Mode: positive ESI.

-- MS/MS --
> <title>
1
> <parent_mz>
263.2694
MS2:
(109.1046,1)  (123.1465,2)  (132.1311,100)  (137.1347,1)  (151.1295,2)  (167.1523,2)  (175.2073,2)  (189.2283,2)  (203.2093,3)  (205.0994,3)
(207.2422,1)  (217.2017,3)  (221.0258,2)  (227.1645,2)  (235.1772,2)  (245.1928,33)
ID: Best ion formula, uncertain: C14H35N2O2+. This scan alone may not settle the call. Some main peaks are unassigned, so the spectrum may be mixed. tR 10.3 min.

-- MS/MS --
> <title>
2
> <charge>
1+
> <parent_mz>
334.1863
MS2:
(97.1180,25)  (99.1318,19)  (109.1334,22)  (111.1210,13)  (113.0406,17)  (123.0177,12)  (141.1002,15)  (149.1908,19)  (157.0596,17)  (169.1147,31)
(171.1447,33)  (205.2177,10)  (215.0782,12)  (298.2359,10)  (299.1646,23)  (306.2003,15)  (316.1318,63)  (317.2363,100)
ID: Best ion formula, uncertain: C15H28NO7+. This scan alone may not settle the call. Some main peaks are unassigned, so the spectrum may be mixed. tR 10.4 min.

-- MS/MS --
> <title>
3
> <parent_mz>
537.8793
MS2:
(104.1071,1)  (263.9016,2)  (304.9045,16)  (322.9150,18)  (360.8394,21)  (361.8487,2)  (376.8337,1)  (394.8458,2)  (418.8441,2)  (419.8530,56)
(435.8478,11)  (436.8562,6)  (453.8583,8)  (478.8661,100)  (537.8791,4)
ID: Reads as inorganic or metal-containing ion. Estimated probability 0.80. tR 10.4 min.

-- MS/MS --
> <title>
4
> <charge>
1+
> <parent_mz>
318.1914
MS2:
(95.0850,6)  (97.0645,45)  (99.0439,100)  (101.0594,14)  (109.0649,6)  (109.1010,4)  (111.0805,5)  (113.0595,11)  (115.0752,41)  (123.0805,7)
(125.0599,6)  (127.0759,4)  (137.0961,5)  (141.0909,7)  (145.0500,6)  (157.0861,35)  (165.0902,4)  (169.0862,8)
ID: Likely formula C15H24O6 ([M+NH4]+, ion C15H28NO6+). Estimated probability 0.88. tR 10.4 min.
Possible structures for C15H24O6 [M+NH4]+ (probability): CC=COC1C(C2COC(C)(C)O2)OC2OC(C)(C)OC21, p=11% | not listed, p=89%
Peak formulas, by exact mass: 95.0850: C7H11+ | 97.0645: C6H9O+ | 99.0439: C5H7O2+ | 101.0594: C5H9O2+ | 109.0649: C7H9O+ | 111.0805: C7H11O+ | 113.0595: C6H9O2+ | 115.0752: C6H11O2+ | 123.0805: C8H11O+ | 125.0599: C7H9O2+ | 127.0759: C7H11O2+ | 137.0961: C9H13O+ | 141.0909: C8H13O2+ | 145.0500: C6H9O4+ | 157.0861: C8H13O3+ | 169.0862: C9H13O3+

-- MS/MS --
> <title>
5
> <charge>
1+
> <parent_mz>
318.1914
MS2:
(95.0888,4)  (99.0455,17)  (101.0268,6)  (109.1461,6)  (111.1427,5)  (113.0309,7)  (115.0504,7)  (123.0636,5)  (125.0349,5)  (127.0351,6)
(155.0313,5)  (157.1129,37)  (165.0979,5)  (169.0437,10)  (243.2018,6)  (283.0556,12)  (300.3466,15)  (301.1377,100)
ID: Composition C15H28NO6+; not identified further. This scan alone may not settle the call. Some main peaks are unassigned, so the spectrum may be mixed. tR 10.4 min.

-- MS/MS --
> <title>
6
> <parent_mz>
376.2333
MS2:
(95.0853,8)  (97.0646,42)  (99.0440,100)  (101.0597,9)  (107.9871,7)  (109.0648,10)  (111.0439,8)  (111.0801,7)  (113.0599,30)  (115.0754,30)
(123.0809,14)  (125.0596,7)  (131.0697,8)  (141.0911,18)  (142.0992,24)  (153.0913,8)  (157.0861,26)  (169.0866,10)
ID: Tentative formulas, best first: C18H34NO7+ (90% of fragment height). Assuming C18H34NO7+: assigned ions: 169.0866 C9H13O3+, 157.0861 C8H13O3+, 153.0913 C9H13O2+, 141.0911 C8H13O2+, 131.0697 C6H11O3+, 125.0596 C7H9O2+, 123.0809 C8H11O+, 115.0754 C6H11O2+, 113.0599 C6H9O2+, 111.0801 C7H11O+, 111.0439 C6H7O2+, 109.0648 C7H9O+, 101.0597 C5H9O2+, 99.0440 C5H7O2+, 97.0646 C6H9O+, 95.0853 C7H11+. tR 10.4 min.

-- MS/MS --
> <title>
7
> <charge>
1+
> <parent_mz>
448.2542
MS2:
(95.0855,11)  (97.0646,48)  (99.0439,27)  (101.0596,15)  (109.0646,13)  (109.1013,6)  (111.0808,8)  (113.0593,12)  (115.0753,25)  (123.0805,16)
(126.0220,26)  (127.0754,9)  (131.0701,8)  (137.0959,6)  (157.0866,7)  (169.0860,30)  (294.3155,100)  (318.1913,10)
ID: Small ions: 157.0866 C8H13O3+, 137.0959 C9H13O+, 131.0701 C6H11O3+, 127.0754 C7H11O2+, 123.0805 C8H11O+, 115.0753 C6H11O2+, 111.0808 C7H11O+, 109.1013 C8H13+, 109.0646 C7H9O+, 101.0596 C5H9O2+, 99.0439 C5H7O2+, 97.0646 C6H9O+, 95.0855 C7H11+. Tentative formulas, best first: C22H42NO4S2+ (100% of fragment height). tR 10.4 min.

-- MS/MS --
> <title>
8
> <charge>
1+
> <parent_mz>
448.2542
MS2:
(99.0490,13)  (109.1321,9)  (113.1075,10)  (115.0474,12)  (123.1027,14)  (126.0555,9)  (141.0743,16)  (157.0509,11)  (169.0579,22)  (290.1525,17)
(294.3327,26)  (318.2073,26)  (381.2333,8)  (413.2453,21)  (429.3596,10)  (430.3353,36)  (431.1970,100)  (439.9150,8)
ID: Small ions: 157.0509 C8H5N4+, 126.0555 C6H8NO2+, 113.1075 C6H13N2+. tR 10.5 min.

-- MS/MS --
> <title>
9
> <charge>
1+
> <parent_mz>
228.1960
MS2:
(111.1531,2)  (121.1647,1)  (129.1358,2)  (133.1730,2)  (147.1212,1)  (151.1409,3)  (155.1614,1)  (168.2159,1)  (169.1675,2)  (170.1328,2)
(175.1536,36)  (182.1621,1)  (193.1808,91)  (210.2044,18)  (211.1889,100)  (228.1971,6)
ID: Best ion formula, uncertain: C13H26NO2+. This scan alone may not settle the call. Some main peaks are unassigned, so the spectrum may be mixed. tR 10.5 min.

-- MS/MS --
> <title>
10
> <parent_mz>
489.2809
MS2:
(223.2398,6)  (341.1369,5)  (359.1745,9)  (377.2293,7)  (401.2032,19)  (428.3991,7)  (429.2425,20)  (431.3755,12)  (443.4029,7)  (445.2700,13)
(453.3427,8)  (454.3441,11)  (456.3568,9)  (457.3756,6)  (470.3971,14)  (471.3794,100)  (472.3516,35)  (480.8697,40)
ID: Best ion formula, uncertain: C26H42NaO7+. This scan alone may not settle the call. tR 10.5 min.

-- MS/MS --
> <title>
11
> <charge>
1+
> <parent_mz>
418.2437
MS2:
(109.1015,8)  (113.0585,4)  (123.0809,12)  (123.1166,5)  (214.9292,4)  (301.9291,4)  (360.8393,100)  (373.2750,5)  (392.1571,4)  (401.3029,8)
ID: Small ions: 123.1166 C9H15+, 123.0809 C8H11O+, 109.1015 C8H13+. tR 10.5 min.

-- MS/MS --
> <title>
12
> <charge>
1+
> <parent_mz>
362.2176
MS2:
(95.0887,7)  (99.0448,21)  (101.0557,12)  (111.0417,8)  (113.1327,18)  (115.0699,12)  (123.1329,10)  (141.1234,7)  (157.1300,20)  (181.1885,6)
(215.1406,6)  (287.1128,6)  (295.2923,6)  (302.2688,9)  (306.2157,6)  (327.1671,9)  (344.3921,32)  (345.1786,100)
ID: Composition C17H32NO7+; not identified further. This scan alone may not settle the call. tR 10.6 min.

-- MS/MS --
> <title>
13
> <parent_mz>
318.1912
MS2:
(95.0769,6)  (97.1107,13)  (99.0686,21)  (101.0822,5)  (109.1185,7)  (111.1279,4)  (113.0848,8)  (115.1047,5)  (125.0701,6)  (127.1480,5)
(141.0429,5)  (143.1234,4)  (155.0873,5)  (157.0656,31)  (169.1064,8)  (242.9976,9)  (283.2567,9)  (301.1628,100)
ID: Best ion formula, uncertain: C15H28NO6+. This scan alone may not settle the call. tR 10.6 min.

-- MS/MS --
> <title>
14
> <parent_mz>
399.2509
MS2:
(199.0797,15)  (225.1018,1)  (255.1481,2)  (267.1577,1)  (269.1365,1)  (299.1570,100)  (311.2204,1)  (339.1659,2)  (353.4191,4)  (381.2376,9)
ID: Composition C18H40O7P+; not identified further. This scan alone may not settle the call. Some main peaks are unassigned, so the spectrum may be mixed. tR 10.6 min.

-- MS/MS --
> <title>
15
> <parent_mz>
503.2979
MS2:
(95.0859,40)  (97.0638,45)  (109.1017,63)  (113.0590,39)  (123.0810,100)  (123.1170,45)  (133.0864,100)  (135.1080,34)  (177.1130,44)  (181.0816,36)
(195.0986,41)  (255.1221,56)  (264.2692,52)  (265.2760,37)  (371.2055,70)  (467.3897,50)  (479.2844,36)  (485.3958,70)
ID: Best ion formula, uncertain: C27H44NaO7+. Estimated probability 0.69. tR 10.7 min.
Peak formulas, by exact mass: 95.0859: C7H11+ | 109.1017: C8H13+ | 113.0590: C6H9O2+ | 123.0810: C8H11O+ | 123.1170: C9H15+ | 195.0986: C9H16NaO3+ | 255.1221: C13H19O5+

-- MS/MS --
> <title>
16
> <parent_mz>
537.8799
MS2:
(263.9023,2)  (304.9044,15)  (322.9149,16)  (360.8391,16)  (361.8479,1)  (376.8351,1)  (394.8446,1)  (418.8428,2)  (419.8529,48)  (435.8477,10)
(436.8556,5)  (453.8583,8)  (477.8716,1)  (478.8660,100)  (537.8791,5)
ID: Reads as inorganic or metal-containing ion. Estimated probability 0.80. tR 10.7 min.

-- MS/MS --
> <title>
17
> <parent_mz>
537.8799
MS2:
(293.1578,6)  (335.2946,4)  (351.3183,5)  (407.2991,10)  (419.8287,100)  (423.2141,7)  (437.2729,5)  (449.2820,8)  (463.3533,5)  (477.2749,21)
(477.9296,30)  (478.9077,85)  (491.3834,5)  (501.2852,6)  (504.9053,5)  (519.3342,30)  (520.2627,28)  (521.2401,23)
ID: Reads as inorganic or metal-containing ion. This scan alone may not settle the call. Estimated probability 0.78. tR 10.7 min.

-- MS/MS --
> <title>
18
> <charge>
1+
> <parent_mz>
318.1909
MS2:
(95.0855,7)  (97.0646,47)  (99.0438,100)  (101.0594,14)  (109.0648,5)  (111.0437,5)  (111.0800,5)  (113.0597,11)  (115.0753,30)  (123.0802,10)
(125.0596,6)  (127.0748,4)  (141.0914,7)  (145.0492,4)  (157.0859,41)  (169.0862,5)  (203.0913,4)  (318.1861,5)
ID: Likely formula C15H24O6 ([M+NH4]+, ion C15H28NO6+). Estimated probability 0.87. tR 10.8 min.
Possible structures for C15H24O6 [M+NH4]+ (probability): CC=COC1C(C2COC(C)(C)O2)OC2OC(C)(C)OC21, p=11% | not listed, p=89%
Peak formulas, by exact mass: 95.0855: C7H11+ | 97.0646: C6H9O+ | 99.0438: C5H7O2+ | 101.0594: C5H9O2+ | 109.0648: C7H9O+ | 111.0437: C6H7O2+ | 111.0800: C7H11O+ | 113.0597: C6H9O2+ | 115.0753: C6H11O2+ | 123.0802: C8H11O+ | 125.0596: C7H9O2+ | 141.0914: C8H13O2+ | 145.0492: C6H9O4+ | 157.0859: C8H13O3+ | 169.0862: C9H13O3+

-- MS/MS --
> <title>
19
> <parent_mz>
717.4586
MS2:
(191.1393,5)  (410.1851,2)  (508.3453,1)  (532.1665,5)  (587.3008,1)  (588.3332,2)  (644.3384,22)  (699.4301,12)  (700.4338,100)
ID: Likely Antioxidant TH-1790, Cc1cc(C(C)(C)C)c(O)c(C)c1Cn1c(=O)n(Cc2c(C)cc(C(C)(C)C)c(O)c2C)c(=O)n(Cc2c(C)cc(C(C)(C)C)c(O)c2C)c1=O (C42H57N3O6, [M+NH4]+). This scan alone may not settle the call. Estimated probability 0.76. tR 10.8 min.
Possible structures for C42H57N3O6 [M+NH4]+ (probability): Antioxidant TH-1790, Cc1cc(C(C)(C)C)c(O)c(C)c1Cn1c(=O)n(Cc2c(C)cc(C(C)(C)C)c(O)c2C)c(=O)n(Cc2c(C)cc(C(C)(C)C)c(O)c2C)c1=O, p=76% | not listed, p=24%
Peak formulas, by exact mass: 191.1393: C8H19N2O3+ | 700.4338: C42H58N3O6+ loss of NH3

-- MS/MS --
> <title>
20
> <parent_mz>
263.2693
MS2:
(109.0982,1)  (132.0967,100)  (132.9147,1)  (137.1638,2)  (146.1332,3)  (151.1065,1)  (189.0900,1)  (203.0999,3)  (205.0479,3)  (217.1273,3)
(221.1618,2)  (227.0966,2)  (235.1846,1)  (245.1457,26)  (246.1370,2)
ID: Best ion formula, uncertain: C14H35N2O2+. This scan alone may not settle the call. Some main peaks are unassigned, so the spectrum may be mixed. tR 10.9 min.

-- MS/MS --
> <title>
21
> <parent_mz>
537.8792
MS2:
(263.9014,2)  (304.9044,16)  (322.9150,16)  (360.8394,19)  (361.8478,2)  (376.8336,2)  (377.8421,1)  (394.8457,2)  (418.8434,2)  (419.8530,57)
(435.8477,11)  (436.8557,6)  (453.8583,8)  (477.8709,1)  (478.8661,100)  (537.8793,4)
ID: Reads as inorganic or metal-containing ion. Estimated probability 0.80. tR 10.9 min.

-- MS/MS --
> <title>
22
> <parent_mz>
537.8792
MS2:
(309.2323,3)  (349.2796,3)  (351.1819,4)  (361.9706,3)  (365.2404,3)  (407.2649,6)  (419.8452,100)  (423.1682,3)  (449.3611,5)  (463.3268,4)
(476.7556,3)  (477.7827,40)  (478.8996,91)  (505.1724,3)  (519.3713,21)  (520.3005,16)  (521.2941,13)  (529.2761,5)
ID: Reads as inorganic or metal-containing ion. This scan alone may not settle the call. Estimated probability 0.78. tR 10.9 min.

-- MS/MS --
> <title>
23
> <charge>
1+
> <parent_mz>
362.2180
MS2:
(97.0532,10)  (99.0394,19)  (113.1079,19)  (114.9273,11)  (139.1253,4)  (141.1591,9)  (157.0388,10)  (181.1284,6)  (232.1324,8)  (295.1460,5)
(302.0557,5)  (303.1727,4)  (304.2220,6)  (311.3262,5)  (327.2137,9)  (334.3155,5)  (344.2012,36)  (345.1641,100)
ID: Best ion formula, uncertain: C17H32NO7+. This scan alone may not settle the call. tR 10.9 min.

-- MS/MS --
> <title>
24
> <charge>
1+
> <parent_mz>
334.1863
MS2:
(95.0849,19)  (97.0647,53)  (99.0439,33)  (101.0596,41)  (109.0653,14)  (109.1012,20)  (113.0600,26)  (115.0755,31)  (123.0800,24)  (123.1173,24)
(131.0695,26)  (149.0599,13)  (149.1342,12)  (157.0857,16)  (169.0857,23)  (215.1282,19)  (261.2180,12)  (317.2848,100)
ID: Best ion formula, uncertain: C15H28NO7+. The call may need more than this one scan. Estimated probability 0.79. tR 10.9 min.
Peak formulas, by exact mass: 95.0849: C7H11+ | 97.0647: C6H9O+ | 99.0439: C5H7O2+ | 101.0596: C5H9O2+ | 109.0653: C7H9O+ | 109.1012: C8H13+ | 113.0600: C6H9O2+ | 115.0755: C6H11O2+ | 123.0800: C8H11O+ | 123.1173: C9H15+ | 131.0695: C6H11O3+ | 149.0599: C9H9O2+ | 157.0857: C8H13O3+ | 169.0857: C9H13O3+ | 215.1282: C11H19O4+

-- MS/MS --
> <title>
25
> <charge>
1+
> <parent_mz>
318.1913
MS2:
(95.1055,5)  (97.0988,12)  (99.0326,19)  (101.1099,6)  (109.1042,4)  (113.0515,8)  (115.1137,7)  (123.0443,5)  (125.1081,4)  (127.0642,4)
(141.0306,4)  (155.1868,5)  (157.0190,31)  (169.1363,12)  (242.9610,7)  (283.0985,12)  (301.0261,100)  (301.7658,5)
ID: Composition C15H28NO6+; not identified further. This scan alone may not settle the call. Some main peaks are unassigned, so the spectrum may be mixed. tR 10.9 min.

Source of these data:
Sample origin: Homo sapiens
Instrument: LTQ Velos ETD
Clinical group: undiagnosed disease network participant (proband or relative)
Method: LC-MS/MS lipidomics positive mode
Material: blood plasma
Study: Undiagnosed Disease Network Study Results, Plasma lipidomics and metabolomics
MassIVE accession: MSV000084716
